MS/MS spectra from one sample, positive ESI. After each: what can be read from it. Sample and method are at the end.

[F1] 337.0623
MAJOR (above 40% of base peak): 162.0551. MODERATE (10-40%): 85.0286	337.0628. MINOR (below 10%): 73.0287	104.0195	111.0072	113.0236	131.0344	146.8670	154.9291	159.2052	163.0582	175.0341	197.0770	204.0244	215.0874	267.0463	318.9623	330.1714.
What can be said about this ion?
Fragments with one fitting formula: 131.0344 C5H7O4+, 113.0236 C5H5O3+, 85.0286 C4H5O2+, 73.0287 C3H5O2+. No confident formula. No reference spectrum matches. Retention time: 2.2 min.

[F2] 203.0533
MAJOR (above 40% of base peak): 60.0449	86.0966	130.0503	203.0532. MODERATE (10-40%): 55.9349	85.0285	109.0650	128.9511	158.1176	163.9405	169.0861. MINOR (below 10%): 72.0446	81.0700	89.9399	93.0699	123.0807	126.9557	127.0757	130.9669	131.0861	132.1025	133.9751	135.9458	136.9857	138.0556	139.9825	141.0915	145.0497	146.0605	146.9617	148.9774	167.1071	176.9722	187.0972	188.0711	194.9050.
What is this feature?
Fragments with one fitting formula: 145.0497 C6H9O4+, 138.0556 C7H8NO2+, 131.0861 C10H11+, 130.0503 C5H8NO3+, 85.0285 C4H5O2+, 72.0446 C3H6NO+, 60.0449 C2H6NO+. No confident formula. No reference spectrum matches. Retention time: 2.5 min.

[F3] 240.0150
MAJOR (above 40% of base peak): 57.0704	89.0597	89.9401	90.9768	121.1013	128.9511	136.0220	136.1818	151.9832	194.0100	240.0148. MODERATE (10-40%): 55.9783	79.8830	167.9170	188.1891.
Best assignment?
Ion C10H10NO2S2+, likely [M+H]+ of C10H9NO2S2; structure open. Retention time: 2.6 min.

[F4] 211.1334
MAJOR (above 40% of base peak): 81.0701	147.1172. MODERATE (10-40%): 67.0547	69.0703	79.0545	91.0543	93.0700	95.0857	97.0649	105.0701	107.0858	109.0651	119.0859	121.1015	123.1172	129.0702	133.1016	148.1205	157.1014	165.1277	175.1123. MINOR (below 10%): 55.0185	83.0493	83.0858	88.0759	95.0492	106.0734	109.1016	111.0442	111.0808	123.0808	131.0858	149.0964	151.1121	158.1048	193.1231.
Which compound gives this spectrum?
A weak lead: FA 12:2;O2, C12H20O4, [M+H-H2O]+. Estimated probability 0.51. Retention time: 3.1 min.
Fragment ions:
55.0185 C3H3O+
67.0547 C5H7+
69.0703 C5H9+
79.0545 C6H7+
81.0701 C6H9+
83.0493 C5H7O+
83.0858 C6H11+
91.0543 C7H7+
93.0700 C7H9+
95.0492 C6H7O+
95.0857 C7H11+
97.0649 C6H9O+
105.0701 C8H9+
107.0858 C8H11+
109.0651 C7H9O+
109.1016 C8H13+
111.0442 C6H7O2+
111.0808 C7H11O+
119.0859 C9H11+ (C3H8O3 lost)
121.1015 C9H13+ (C3H6O3 lost)
123.0808 C8H11O+ (C4H8O2 lost)
123.1172 C9H15+ (C3H4O3 lost)
129.0702 C10H9+ (C2H10O3 lost)
131.0858 C10H11+ (C2H8O3 lost)
133.1016 C10H13+ (C2H6O3 lost)
147.1172 C11H15+ (CH2O2 + H2O lost)
149.0964 C10H13O+ (C2H6O2 lost)
151.1121 C10H15O+ (C2H4O2 lost)
157.1014 C12H13+ (3 H2O lost)
165.1277 C11H17O+ (CH2O2 lost)
175.1123 C12H15O+ (2 H2O lost)
193.1231 C12H17O2+ (H2O lost)

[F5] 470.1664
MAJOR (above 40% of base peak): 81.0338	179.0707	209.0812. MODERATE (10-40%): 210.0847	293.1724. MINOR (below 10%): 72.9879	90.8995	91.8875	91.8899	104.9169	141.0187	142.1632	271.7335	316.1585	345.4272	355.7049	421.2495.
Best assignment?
Fragments with one fitting formula: 141.0187 C6H5O4+, 81.0338 C5H5O+. No confident formula. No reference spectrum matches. Retention time: 3.3 min.

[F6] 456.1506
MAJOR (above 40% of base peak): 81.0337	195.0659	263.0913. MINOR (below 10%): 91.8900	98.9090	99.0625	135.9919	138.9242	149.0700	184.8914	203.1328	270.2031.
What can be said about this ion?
Tentative formulas, best first: C20H26NO11+ (score 0.73, explains 49%). If right, neutral C20H22O11, [M+NH4]+. Assuming C20H26NO11+: main product ions: 263.0913 C14H15O5+, 195.0659 C10H11O4+, 81.0337 C5H5O+. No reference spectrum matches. Retention time: 3.3 min.

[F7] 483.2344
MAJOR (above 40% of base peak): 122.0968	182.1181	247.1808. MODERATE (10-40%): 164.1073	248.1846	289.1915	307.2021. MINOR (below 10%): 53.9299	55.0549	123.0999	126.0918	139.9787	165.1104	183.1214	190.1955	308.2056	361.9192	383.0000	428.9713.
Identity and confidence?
Ion formula probably C23H35N2O9+. Another ion of the same compound would help confirm this. Estimated probability 0.63. Retention time: 3.3 min.
Fragment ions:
122.0968 C8H12N+
126.0918 C7H12NO+
164.1073 C10H14NO+
182.1181 C10H16NO2+
247.1808 C15H23N2O+
289.1915 C17H25N2O2+
307.2021 C17H27N2O3+

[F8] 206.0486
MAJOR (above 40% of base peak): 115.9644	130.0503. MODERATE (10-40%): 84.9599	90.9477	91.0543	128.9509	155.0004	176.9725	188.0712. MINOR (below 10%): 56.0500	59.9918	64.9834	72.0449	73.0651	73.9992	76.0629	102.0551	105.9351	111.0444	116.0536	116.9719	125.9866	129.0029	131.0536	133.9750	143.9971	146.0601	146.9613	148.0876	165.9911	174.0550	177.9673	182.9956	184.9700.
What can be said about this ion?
Fragments with one fitting formula: 130.0503 C5H8NO3+, 111.0444 C6H7O2+, 102.0551 C4H8NO2+, 91.0543 C7H7+, 73.0651 C4H9O+, 72.0449 C3H6NO+, 56.0500 C3H6N+. No confident formula. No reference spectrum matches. Retention time: 3.5 min.

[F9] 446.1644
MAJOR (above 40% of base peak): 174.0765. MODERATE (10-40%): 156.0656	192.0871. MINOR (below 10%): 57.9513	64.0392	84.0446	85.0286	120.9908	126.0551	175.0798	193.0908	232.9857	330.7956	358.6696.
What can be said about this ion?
Fragments with one fitting formula: 174.0765 C7H12NO4+, 156.0656 C7H10NO3+, 126.0551 C6H8NO2+. No confident formula. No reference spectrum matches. Retention time: 3.5 min.

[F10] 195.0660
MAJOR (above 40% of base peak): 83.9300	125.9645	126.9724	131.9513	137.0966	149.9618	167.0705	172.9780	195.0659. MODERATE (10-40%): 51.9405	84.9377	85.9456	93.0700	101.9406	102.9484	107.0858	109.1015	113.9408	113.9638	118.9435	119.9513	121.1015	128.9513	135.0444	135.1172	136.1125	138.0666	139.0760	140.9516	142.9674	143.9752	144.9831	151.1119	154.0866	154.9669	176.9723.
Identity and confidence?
Ion formula probably C10H11O4+. This spectrum alone may not be enough to confirm it. Some main peaks are unassigned, so the spectrum may be mixed. Retention time: 3.5 min.

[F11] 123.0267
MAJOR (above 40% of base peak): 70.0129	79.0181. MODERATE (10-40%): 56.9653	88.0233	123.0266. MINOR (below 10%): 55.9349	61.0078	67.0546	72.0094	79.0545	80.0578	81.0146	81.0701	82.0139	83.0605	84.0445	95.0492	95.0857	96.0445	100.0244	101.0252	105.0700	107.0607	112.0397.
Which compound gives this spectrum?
No confident formula. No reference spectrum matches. Retention time: 3.5 min.

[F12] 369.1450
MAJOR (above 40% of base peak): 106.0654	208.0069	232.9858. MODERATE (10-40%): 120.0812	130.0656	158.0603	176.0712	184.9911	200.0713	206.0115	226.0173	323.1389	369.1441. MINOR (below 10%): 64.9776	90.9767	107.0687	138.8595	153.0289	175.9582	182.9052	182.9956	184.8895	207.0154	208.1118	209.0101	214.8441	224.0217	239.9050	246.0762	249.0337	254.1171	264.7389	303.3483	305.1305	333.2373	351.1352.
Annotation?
Losses from the precursor: CH2O2 to 323.1389. Fragments with one fitting formula: 130.0656 C9H8N+, 120.0812 C8H10N+, 106.0654 C7H8N+. No confident formula. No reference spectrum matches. Retention time: 3.5 min.

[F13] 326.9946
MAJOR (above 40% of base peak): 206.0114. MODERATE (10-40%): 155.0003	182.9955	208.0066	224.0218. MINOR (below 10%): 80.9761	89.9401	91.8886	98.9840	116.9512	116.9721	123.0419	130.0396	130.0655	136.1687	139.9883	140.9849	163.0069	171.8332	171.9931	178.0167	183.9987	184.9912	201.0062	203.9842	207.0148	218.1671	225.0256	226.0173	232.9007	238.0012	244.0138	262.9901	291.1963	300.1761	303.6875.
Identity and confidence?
No confident formula. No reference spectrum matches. Retention time: 3.6 min.

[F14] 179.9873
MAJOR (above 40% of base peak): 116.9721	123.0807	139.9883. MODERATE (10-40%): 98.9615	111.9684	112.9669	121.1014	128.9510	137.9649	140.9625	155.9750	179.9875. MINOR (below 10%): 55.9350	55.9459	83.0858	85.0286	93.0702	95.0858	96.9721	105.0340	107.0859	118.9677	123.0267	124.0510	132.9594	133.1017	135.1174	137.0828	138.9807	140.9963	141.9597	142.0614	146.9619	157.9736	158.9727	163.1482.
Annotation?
Reads as inorganic or metal-containing ion. Estimated probability 0.80. Retention time: 3.6 min.

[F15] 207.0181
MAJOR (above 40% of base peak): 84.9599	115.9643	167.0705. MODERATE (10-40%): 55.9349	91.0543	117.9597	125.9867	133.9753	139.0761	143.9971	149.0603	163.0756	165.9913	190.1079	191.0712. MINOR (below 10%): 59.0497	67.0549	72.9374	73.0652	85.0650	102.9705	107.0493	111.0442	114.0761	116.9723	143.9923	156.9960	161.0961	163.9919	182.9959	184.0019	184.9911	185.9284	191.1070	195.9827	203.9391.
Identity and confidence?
Fragments with one fitting formula: 59.0497 C3H7O+. No confident formula. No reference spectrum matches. Retention time: 3.6 min.

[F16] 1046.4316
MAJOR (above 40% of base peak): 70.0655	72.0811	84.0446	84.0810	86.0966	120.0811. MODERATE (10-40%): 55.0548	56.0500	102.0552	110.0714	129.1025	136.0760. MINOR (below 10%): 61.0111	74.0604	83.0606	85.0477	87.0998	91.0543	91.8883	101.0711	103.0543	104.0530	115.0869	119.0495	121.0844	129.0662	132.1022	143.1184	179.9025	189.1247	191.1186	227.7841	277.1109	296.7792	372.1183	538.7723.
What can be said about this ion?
Fragments with one fitting formula: 143.1184 C7H15N2O+, 136.0760 C8H10NO+, 132.1022 C6H14NO2+, 129.1025 C6H13N2O+, 120.0811 C8H10N+, 110.0714 C5H8N3+, 102.0552 C4H8NO2+, 86.0966 C5H12N+, 84.0810 C5H10N+, 84.0446 C4H6NO+, 74.0604 C3H8NO+, 72.0811 C4H10N+, 70.0655 C4H8N+, 56.0500 C3H6N+, 55.0548 C4H7+. No confident formula. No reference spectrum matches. Retention time: 3.7 min.

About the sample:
Organism: Homo sapiens
Instrument: Q Exactive
Study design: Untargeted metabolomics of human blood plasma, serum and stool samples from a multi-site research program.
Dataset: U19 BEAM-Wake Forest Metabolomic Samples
